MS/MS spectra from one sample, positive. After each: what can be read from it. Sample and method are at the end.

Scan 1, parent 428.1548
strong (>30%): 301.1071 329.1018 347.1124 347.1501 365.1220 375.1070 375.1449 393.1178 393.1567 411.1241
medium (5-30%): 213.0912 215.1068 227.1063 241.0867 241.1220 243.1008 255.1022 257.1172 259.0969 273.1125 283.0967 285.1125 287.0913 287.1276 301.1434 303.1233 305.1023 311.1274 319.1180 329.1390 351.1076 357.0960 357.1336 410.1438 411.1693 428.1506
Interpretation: C19H26NO10+; most likely C19H22O10 as [M+NH4]+. No structure assigned. Observed at 217 s.

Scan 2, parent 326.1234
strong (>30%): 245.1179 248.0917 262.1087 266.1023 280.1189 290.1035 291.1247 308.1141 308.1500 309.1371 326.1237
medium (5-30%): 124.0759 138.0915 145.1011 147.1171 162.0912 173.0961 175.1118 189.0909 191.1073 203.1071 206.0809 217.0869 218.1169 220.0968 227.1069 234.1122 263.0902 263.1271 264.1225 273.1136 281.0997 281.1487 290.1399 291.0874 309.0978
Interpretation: Tentatively O=C(O)CCCC(NC(Cc1ccc(O)cc1)C(=O)O)C(=O)O or a related isomer (C15H19NO7, [M+H]+). Observed at 223 s.
Chance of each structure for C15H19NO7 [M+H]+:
  O=C(O)CCCC(NC(Cc1ccc(O)cc1)C(=O)O)C(=O)O (0.28)
  CC(=O)OC(C)C(NC(Cc1ccc(O)cc1)C(=O)O)C(=O)O (0.18)
  other (0.54)
Peaks:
  326.1237 precursor
  309.0978 C15H17O7+ (loss of NH3)
  308.1141 C15H18NO6+ (loss of H2O)
  291.0874 C15H15O6+ (loss of H2O + NH3)
  290.1035 C15H16NO5+ (loss of 2 H2O)
  280.1189 C14H18NO5+ (loss of CH2O2)
  266.1023 C13H16NO5+ (loss of C2H4O2)
  262.1087 C14H16NO4+ (loss of CH2O2 + H2O)
  248.0917 C13H14NO4+ (loss of C2H6O3)
  220.0968 C12H14NO3+ (loss of C3H6O4)
  217.0869 C13H13O3+ (loss of C2H7NO4)
  203.1071 C13H15O2+ (loss of C2H5NO5)
  191.1073 C12H15O2+ (loss of C3H5NO5)
  189.0909 C12H13O2+ (loss of C3H7NO5)
  175.1118 C12H15O+ (loss of C3H5NO6)
  173.0961 C12H13O+ (loss of C3H7NO6)
  162.0912 C10H12NO+ (loss of C5H8O6)
  147.1171 C11H15+ (loss of C4H5NO7)
  138.0915 C8H12NO+ (loss of C7H8O6)
  124.0759 C7H10NO+

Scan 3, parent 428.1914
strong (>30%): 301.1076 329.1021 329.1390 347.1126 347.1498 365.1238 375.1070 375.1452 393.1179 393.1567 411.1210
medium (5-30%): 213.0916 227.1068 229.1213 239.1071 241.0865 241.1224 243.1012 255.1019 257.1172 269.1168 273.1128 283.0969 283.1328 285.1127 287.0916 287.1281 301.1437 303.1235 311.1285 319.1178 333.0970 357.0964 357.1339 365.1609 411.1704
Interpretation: C20H30NO9+; most likely C20H26O9 as [M+NH4]+. No structure assigned. Observed at 226 s.
Peaks:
  393.1567 C20H25O8+ (loss of H2O + NH3)
  375.1452 C20H23O7+ (loss of 2 H2O + NH3)
  365.1609 C19H25O7+ (loss of CH5NO2)
  365.1238 C18H21O8+ (loss of C2H9NO)
  357.1339 C20H21O6+ (loss of H9NO3)
  347.1498 C19H23O6+ (loss of CH7NO3)
  347.1126 C18H19O7+ (loss of C2H11NO2)
  333.0970 C17H17O7+ (loss of C3H13NO2)
  329.1390 C19H21O5+ (loss of CH9NO4)
  329.1021 C18H17O6+ (loss of C2H13NO3)
  319.1178 C17H19O6+ (loss of C3H11NO3)
  311.1285 C19H19O4+ (loss of CH11NO5)
  303.1235 C17H19O5+ (loss of C3H11NO4)
  301.1437 C18H21O4+ (loss of C2H9NO5)
  301.1076 C17H17O5+ (loss of C3H13NO4)
  287.1281 C17H19O4+ (loss of C3H11NO5)
  285.1127 C17H17O4+ (loss of C3H13NO5)
  283.0969 C17H15O4+ (loss of C3H15NO5)
  227.1068 C15H15O2+
  213.0916 C14H13O2+

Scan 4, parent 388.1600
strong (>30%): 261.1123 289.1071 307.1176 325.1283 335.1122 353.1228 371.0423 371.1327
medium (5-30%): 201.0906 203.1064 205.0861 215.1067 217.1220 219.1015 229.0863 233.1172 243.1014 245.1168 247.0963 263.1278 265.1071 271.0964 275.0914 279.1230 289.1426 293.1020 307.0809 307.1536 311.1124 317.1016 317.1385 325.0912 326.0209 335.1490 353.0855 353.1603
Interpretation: C17H26NO9+; most likely C17H22O9 as [M+NH4]+. No structure assigned. Observed at 232 s.

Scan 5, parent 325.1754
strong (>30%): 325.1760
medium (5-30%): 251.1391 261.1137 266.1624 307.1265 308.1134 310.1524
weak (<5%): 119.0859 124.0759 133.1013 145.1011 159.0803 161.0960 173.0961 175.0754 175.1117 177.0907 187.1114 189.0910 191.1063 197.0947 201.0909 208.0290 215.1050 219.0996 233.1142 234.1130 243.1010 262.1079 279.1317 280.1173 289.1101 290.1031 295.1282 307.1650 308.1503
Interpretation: Ion formula probably C16H25N2O5+. Observed at 214 s.

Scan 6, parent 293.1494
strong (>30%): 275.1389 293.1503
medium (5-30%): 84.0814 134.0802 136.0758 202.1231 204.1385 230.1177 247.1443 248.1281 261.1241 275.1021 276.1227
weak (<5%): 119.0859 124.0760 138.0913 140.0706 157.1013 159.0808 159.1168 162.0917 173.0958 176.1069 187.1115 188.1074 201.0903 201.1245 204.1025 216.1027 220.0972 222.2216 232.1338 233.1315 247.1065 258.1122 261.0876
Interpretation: C15H21N2O4+; most likely C15H20N2O4 as [M+H]+. No structure assigned. Observed at 217 s.
Chance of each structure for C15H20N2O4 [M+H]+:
  Bripiodionen, CC(C)C1OC(=C2C(=O)C(CC(N)=O)N=C2O)C=CC1C (0.06)
  Epiderstatin, CC1CC(C)C(O)=NC1=CC(=O)CC1CC(=O)N=C(O)C1 (0.05)
  other (0.89)
Peaks:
  293.1503 precursor
  261.1241 C14H17N2O3+ (loss of CH4O)
  248.1281 C14H18NO3+ (loss of CH3NO)
  247.1443 C14H19N2O2+ (loss of CH2O2)
  232.1338 C14H18NO2+ (loss of CH3NO2)
  230.1177 C14H16NO2+ (loss of CH5NO2)
  220.0972 C12H14NO3+ (loss of C3H7NO)
  216.1027 C13H14NO2+ (loss of C2H7NO2)
  204.1385 C13H18NO+ (loss of C2H3NO3)
  204.1025 C12H14NO2+ (loss of C3H7NO2)
  202.1231 C13H16NO+ (loss of C2H5NO3)
  201.1245 C9H17N2O3+ (loss of C6H4O)
  188.1074 C12H14NO+ (loss of C3H7NO3)
  187.1115 C13H15O+ (loss of C2H6N2O3)
  176.1069 C11H14NO+ (loss of C4H7NO3)
  173.0958 C12H13O+ (loss of C3H8N2O3)
  162.0917 C10H12NO+ (loss of C5H9NO3)
  159.1168 C12H15+ (loss of C3H6N2O4)
  159.0808 C11H11O+ (loss of C4H10N2O3)
  157.1013 C12H13+ (loss of C3H8N2O4)
  140.0706 C7H10NO2+ (loss of C8H11NO2)
  138.0913 C8H12NO+ (loss of C7H9NO3)
  136.0758 C8H10NO+ (loss of C7H11NO3)
  124.0760 C7H10NO+ (loss of C8H11NO3)
  119.0859 C9H11+ (loss of C6H10N2O4)
  84.0814 C5H10N+

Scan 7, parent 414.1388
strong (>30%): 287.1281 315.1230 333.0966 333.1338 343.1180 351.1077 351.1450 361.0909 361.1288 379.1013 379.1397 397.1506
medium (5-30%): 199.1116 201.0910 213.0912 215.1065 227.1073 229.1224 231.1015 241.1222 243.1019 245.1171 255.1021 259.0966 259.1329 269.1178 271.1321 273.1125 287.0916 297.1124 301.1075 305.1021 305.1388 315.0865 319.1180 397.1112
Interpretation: C18H24NO10+; most likely C18H20O10 as [M+NH4]+. No structure assigned. Observed at 220 s.

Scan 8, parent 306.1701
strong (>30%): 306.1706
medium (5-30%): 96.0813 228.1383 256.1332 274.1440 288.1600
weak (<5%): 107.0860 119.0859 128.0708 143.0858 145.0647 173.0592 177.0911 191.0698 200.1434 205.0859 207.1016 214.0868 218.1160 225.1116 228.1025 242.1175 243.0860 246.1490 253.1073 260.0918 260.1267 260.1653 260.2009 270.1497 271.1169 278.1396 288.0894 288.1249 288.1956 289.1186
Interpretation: C17H24NO4+; most likely C17H23NO4 as [M+H]+. No structure assigned. Observed at 224 s.
Peaks:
  306.1706 precursor
  288.1600 C17H22NO3+ (loss of H2O)
  278.1396 C15H20NO4+ (loss of C2H4)
  274.1440 C16H20NO3+ (loss of CH4O)
  270.1497 C17H20NO2+ (loss of 2 H2O)
  260.1653 C16H22NO2+ (loss of CH2O2)
  256.1332 C16H18NO2+ (loss of CH6O2)
  246.1490 C15H20NO2+ (loss of C2H4O2)
  242.1175 C15H16NO2+ (loss of C2H8O2)
  228.1383 C15H18NO+ (loss of C2H6O3)
  228.1025 C14H14NO2+ (loss of C3H10O2)
  207.1016 C12H15O3+ (loss of C5H9NO)
  205.0859 C12H13O3+ (loss of C5H11NO)
  200.1434 C14H18N+ (loss of C3H6O4)
  177.0911 C11H13O2+ (loss of C6H11NO2)
  145.0647 C10H9O+ (loss of C7H15NO3)
  143.0858 C11H11+ (loss of C6H13NO4)
  128.0708 C6H10NO2+ (loss of C11H14O2)
  119.0859 C9H11+ (loss of C8H13NO4)
  107.0860 C8H11+ (loss of C9H13NO4)
  96.0813 C6H10N+

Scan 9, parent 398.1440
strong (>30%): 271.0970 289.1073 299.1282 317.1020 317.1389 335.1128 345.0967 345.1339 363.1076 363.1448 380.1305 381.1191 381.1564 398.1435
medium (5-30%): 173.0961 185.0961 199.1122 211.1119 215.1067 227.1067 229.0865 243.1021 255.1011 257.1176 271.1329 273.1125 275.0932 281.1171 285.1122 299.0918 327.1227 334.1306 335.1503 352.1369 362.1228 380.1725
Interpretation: Ion formula C18H24NO9+; adduct and structure open. Observed at 214 s.

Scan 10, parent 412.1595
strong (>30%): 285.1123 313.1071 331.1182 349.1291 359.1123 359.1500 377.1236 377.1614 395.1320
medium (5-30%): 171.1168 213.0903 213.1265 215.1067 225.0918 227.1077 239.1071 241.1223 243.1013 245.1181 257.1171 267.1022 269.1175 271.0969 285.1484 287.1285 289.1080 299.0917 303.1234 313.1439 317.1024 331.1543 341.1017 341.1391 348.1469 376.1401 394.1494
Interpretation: C19H26NO9+; most likely C19H22O9 as [M+NH4]+. No structure assigned. Observed at 228 s.
Peaks:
  377.1236 C19H21O8+ (loss of H2O + NH3)
  376.1401 C19H22NO7+ (loss of 2 H2O)
  349.1291 C18H21O7+ (loss of CH5NO2)
  331.1182 C18H19O6+ (loss of CH7NO3)
  317.1024 C17H17O6+ (loss of C2H9NO3)
  303.1234 C17H19O5+ (loss of C2H7NO4)
  299.0917 C17H15O5+ (loss of C2H11NO4)
  289.1080 C16H17O5+ (loss of C3H9NO4)
  287.1285 C17H19O4+ (loss of C2H7NO5)
  285.1123 C17H17O4+ (loss of C2H9NO5)
  271.0969 C16H15O4+ (loss of C3H11NO5)
  269.1175 C17H17O3+ (loss of C2H9NO6)
  267.1022 C17H15O3+ (loss of C2H11NO6)
  245.1181 C15H17O3+ (loss of C4H9NO6)
  241.1223 C16H17O2+ (loss of C3H9NO7)
  239.1071 C16H15O2+ (loss of C3H11NO7)
  227.1077 C15H15O2+ (loss of C4H11NO7)
  225.0918 C15H13O2+ (loss of C4H13NO7)
  215.1067 C14H15O2+ (loss of C5H11NO7)
  171.1168 C13H15+

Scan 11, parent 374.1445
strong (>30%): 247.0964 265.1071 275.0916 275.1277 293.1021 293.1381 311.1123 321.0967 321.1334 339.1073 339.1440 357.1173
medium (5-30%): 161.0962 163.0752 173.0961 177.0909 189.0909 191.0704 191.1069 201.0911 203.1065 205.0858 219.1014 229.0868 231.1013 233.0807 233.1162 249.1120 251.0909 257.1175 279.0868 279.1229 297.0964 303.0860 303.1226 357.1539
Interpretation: C16H24NO9+; most likely C16H20O9 as [M+NH4]+. No structure assigned. Observed at 228 s.

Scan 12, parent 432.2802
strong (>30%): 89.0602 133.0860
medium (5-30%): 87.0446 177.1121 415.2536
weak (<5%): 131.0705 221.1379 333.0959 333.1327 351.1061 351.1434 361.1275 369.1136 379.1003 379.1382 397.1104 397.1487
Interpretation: [M+NH4]+ of C18H38O10, probably Nonaethylene glycol, OCCOCCOCCOCCOCCOCCOCCOCCOCCO. Class: Organooxygen compounds. Observed at 230 s.
Chance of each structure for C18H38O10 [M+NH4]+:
  Nonaethylene glycol, OCCOCCOCCOCCOCCOCCOCCOCCOCCO (0.86)
  other (0.14)
Peaks:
  177.1121 C8H17O4+
  89.0602 C4H9O2+
  87.0446 C4H7O2+

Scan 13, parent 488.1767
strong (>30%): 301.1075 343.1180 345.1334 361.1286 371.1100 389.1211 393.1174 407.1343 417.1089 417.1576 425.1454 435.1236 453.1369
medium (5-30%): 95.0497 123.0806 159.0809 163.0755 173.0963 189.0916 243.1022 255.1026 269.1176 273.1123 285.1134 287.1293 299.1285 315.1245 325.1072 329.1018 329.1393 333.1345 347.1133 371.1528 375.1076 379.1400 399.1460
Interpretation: C21H30NO12+; most likely C21H26O12 as [M+NH4]+. No structure assigned. Observed at 222 s.
Peaks:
  425.1454 C20H25O10+ (loss of CH5NO2)
  407.1343 C20H23O9+ (loss of CH7NO3)
  379.1400 C19H23O8+ (loss of C2H7NO4)
  375.1076 C19H19O8+ (loss of C2H11NO4)
  361.1286 C19H21O7+ (loss of C2H9NO5)
  347.1133 C18H19O7+ (loss of C3H11NO5)
  345.1334 C19H21O6+ (loss of C2H9NO6)
  343.1180 C19H19O6+ (loss of C2H11NO6)
  333.1345 C18H21O6+ (loss of C3H9NO6)
  329.1393 C19H21O5+ (loss of C2H9NO7)
  325.1072 C19H17O5+ (loss of C2H13NO7)
  315.1245 C18H19O5+ (loss of C3H11NO7)
  299.1285 C18H19O4+ (loss of C3H11NO8)
  287.1293 C17H19O4+
  273.1123 C16H17O4+
  255.1026 C16H15O3+
  243.1022 C15H15O3+
  189.0916 C12H13O2+
  173.0963 C12H13O+
  163.0755 C10H11O2+
  159.0809 C11H11O+
  123.0806 C8H11O+
  95.0497 C6H7O+

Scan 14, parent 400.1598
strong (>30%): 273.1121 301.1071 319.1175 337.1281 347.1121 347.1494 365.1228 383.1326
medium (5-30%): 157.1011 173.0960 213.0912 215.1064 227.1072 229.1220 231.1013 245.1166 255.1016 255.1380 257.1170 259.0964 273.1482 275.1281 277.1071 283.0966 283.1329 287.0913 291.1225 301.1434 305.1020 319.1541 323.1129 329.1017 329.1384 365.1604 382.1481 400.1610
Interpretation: C18H26NO9+; most likely C18H22O9 as [M+NH4]+. No structure assigned. Observed at 229 s.

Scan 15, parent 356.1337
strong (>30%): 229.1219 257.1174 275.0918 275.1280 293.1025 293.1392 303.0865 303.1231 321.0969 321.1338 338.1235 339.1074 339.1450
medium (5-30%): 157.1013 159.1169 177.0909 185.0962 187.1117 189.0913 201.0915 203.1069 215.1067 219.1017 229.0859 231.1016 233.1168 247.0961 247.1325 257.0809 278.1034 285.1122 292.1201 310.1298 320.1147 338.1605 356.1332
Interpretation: Ion formula C16H22NO8+; adduct and structure open. Observed at 225 s.

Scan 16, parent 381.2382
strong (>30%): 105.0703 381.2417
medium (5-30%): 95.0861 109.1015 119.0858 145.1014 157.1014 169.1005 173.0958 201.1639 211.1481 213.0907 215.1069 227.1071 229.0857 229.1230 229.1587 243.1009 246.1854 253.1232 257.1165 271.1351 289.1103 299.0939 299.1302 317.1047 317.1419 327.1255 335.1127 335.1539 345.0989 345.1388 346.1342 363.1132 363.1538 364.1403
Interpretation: Ion formula probably C20H33N2O5+. This ion alone may not settle the call. Observed at 228 s.

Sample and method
Source given for the study: environmental samples
Acquired on: Q Exactive
Preparation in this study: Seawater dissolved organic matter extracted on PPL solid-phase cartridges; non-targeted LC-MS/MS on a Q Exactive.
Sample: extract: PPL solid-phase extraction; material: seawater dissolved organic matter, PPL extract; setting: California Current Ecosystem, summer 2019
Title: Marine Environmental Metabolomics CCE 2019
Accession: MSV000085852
